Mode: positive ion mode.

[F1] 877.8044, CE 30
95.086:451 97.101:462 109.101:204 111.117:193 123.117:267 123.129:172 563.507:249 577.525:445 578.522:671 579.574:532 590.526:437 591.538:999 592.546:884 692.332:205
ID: Composition C55H106NO6+; not identified further. The selected precursor is its M+1 isotope peak. The spectrum may be mixed. It comes off at 1302 s.

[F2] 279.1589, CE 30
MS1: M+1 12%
57.070:122[C4H9+] 149.023:999[C8H5O3+] 169.080:94
ID: Ion C16H23O4+, likely [M+H]+ of C16H22O4; structure open. Class: Benzene and substituted derivatives. It comes off at 1301 s.
Chance of each structure for C16H22O4 [M+H]+: Dibutyl phthalate, CCCCOC(=O)c1ccccc1C(=O)OCCCC: 32%; Diisobutyl phthalate, CC(C)COC(=O)c1ccccc1C(=O)OCC(C)C: 9%; Octyl hydrogen phthalate, CCCCCCCCOC(=O)c1ccccc1C(=O)O: 4%; MEHP, CCCCC(CC)COC(=O)c1ccccc1C(=O)O: 4%; none of these: 51%

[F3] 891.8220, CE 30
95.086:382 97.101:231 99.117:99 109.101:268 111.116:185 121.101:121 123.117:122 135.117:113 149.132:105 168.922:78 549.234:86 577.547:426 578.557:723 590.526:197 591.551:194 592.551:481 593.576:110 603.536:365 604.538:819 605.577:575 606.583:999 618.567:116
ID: Composition C56H108NO6+; not identified further. The selected precursor is its M+1 isotope peak. The spectrum may be mixed. It comes off at 1302 s.

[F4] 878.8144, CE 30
95.085:210[C7H11+] 97.101:121[C7H13+] 99.117:102[C7H15+] 109.101:81[C8H13+] 113.132:88[C8H17+] 123.117:70[C9H15+] 127.148:56[C9H19+] 137.133:50[C10H17+] 265.251:80[C18H33O+] 406.330:47[C25H44NO3+] 577.518:103[C37H69O4+] 579.570:999[C38H75O3+] 580.575:97 591.550:905 592.545:149 593.548:85[C38H73O4+]
ID: Tentative composition C55H108NO6+. The spectrum may be mixed. It comes off at 1300 s.

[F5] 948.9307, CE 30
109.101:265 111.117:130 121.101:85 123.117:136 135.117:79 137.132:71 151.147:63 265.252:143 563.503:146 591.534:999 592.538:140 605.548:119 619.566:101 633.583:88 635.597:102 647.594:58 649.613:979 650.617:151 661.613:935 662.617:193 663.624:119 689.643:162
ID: Tentative composition C61H122NO5+. Much of the strong signal is not assigned to this ion. The spectrum may be mixed. It comes off at 1303 s.

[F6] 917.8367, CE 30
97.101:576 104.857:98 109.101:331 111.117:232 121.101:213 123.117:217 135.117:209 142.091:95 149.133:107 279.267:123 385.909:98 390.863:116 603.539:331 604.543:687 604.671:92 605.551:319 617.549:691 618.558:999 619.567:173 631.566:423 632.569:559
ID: Tentative composition C58H110NO6+. The spectrum may be mixed. It comes off at 1303 s.

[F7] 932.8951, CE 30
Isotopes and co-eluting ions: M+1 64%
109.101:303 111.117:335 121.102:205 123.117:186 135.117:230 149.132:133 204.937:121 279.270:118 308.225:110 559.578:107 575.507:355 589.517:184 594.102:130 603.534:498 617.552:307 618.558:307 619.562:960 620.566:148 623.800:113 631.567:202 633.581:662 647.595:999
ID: Fragments with one fitting formula: 149.132 C11H17+, 135.117 C10H15+, 123.117 C9H15+, 111.117 C8H15+, 109.101 C8H13+. No formula scored well. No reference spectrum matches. It comes off at 1301 s.

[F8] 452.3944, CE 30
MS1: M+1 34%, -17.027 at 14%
88.112:436 89.060:796 133.086:999 239.149:665[C10H23O6+]
ID: Tentative composition C24H54NO6+. Class: Organooxygen compounds. It comes off at 1300 s.

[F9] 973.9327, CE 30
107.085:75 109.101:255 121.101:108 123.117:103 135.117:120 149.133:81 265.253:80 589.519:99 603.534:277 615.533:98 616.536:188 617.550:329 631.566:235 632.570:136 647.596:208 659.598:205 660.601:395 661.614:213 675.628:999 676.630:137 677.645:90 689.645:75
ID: Fragments with one fitting formula: 135.117 C10H15+, 123.117 C9H15+, 121.101 C9H13+, 109.101 C8H13+, 107.085 C8H11+. No formula scored well. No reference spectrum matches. The spectrum may be mixed. It comes off at 1302 s.

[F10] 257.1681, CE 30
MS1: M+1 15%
152.133:69 175.090:95[C7H15N2OS+ loss of C6H10] 257.168:999[precursor]
ID: Ion C13H25N2OS+, likely [M+H]+ of C13H24N2OS; structure open. This scan alone may not settle the call. It comes off at 1300 s.

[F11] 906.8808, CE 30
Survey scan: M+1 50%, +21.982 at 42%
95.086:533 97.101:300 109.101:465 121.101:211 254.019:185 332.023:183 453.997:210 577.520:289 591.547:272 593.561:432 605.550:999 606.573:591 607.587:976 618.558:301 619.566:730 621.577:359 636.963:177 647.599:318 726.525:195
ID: Tentative composition C58H116NO5+. This scan alone may not settle the call. Much of the strong signal is not assigned to this ion. It comes off at 1301 s.

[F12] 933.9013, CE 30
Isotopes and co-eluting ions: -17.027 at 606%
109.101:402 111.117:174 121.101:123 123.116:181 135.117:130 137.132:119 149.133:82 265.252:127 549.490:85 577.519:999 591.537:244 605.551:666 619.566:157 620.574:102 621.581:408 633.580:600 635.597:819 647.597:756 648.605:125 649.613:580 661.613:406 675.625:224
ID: Fragments with one fitting formula: 137.132 C10H17+, 135.117 C10H15+, 123.116 C9H15+, 121.101 C9H13+, 111.117 C8H15+, 109.101 C8H13+. No formula scored well. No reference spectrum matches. It comes off at 1302 s.

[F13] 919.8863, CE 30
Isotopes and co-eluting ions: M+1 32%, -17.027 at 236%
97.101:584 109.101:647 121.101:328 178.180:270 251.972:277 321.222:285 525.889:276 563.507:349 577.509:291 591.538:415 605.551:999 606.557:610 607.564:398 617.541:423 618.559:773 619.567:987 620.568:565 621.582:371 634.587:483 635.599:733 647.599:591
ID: Composition C59H116NO5+; not identified further. The selected precursor is its M+1 isotope peak. It comes off at 1303 s.

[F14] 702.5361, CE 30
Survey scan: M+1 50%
89.059:649[C4H9O2+] 133.086:999[C6H13O3+] 148.895:107 177.112:229[C8H17O4+] 180.787:108 203.160:117 331.835:130
ID: Ion C35H76NO12+, likely [M+NH4]+ of C35H72O12; structure open. Class: Organooxygen compounds. It comes off at 1302 s.
Chance of each structure for C35H72O12 [M+NH4]+: CCCCCCCCCCCCCOCCOCCOCCOCCOCCOCCOCCOCCOCCOCCOCCO: 46%; CC(C)CCCCCCCCCCOCCOCCOCCOCCOCCOCCOCCOCCOCCOCCOCCO: 4%; none of these: 50%

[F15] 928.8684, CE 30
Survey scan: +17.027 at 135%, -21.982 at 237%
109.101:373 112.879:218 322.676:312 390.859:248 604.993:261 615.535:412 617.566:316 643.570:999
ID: Tentative composition C60H114NO5+. This scan alone may not settle the call. It comes off at 1301 s.

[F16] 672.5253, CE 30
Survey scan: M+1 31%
89.060:902[C4H9O2+] 133.086:999[C6H13O3+] 177.113:280 182.106:212 322.944:180 408.411:215
ID: Ion C34H74NO11+, likely [M+NH4]+ of C34H70O11; structure open. Class: Organooxygen compounds. It comes off at 1301 s.
Chance of each structure for C34H70O11 [M+NH4]+: CCCCCCCCCCCCCCOCCOCCOCCOCCOCCOCCOCCOCCOCCOCCO: 28%; CCCCCCCCCCCCC(C)OCCOCCOCCOCCOCCOCCOCCOCCOCCOCCO (in silico): 5%; none of these: 67%

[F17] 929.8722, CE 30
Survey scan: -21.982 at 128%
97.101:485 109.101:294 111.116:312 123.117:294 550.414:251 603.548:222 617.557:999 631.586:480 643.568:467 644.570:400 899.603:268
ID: Tentative composition C60H114NO5+. The selected precursor is its M+1 isotope peak. It comes off at 1301 s.

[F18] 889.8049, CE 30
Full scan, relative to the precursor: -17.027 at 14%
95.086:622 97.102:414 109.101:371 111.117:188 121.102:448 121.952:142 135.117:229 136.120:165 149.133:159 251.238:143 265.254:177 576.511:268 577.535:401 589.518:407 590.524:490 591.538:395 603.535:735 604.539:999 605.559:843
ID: Composition C56H106NO6+; not identified further. Class: Glycerolipids. The selected precursor is its M+1 isotope peak. It comes off at 1303 s.

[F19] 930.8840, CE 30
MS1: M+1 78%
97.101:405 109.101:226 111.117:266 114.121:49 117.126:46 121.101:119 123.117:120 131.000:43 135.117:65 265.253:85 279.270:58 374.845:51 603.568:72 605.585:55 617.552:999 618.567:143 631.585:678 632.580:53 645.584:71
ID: Tentative composition C60H116NO5+. This scan alone may not settle the call. It comes off at 1301 s.

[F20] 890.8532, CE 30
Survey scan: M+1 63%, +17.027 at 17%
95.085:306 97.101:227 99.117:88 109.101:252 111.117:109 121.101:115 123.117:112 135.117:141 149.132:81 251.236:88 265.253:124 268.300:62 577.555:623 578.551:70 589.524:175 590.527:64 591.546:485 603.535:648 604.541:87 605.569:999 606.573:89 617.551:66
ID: Composition C57H112NO5+; not identified further. It comes off at 1302 s.

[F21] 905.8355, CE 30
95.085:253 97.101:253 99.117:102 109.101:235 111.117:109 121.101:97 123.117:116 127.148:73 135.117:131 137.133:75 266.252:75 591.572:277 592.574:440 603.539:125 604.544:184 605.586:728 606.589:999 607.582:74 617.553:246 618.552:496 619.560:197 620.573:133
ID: Tentative composition C57H110NO6+. The selected precursor is its M+1 isotope peak. The spectrum may be mixed. It comes off at 1302 s.

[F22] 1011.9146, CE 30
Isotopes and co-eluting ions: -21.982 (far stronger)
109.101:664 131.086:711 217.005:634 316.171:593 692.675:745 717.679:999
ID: Tentative composition C65H120NO6+. The selected precursor is its M+1 isotope peak. It comes off at 1302 s.

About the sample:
Species: Caenorhabditis elegans
Acquired on: Thermo Orbitrap ID-X Tribrid
Study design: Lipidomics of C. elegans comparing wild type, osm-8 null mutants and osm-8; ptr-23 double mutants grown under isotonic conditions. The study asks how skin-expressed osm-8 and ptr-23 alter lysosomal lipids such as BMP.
Medium: NGM plates with OP50, 51 mM NaCl
Time: day 1 adult
Method: positive mode lipidomics, C18
Material: whole worms (day 1 adults)
Genotype: wild type
Title: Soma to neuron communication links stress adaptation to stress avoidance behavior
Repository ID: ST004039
